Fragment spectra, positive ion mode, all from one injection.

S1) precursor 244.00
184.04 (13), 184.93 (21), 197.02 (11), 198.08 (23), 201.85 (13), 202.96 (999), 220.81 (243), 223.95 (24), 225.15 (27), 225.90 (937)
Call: Likely inorganic or metal-containing ion. RT 1.2 min.

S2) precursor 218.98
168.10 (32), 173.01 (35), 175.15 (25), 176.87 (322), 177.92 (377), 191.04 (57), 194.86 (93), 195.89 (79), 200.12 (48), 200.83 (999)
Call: Likely inorganic or metal-containing ion. RT 1.3 min.

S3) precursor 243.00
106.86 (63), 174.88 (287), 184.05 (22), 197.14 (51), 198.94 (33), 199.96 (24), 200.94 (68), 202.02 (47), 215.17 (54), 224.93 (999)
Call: Likely inorganic or metal-containing ion. RT 1.3 min.

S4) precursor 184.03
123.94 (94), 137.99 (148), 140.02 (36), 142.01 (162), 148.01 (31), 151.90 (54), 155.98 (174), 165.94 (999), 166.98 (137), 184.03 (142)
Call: Likely inorganic or metal-containing ion. RT 7.5 min.

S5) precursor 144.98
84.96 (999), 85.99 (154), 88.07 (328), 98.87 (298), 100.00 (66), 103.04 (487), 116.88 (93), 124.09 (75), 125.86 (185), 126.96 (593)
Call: Likely inorganic or metal-containing ion. RT 23.8 min.

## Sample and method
Organism: Spheciospongia vesparium
Mass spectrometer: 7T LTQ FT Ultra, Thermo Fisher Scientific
Method: reverse phase LC, positive ESI, FT-ICR
Setting: near-shore hard bottom reef
Treatment: inhalant reef water
Material: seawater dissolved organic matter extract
Title: MetaboLights MTBLS281 - GNPS Sponge exhalent seawater contains a unique chemical profile of dissolved organic matter
Tags: Coral reef sea water
Repository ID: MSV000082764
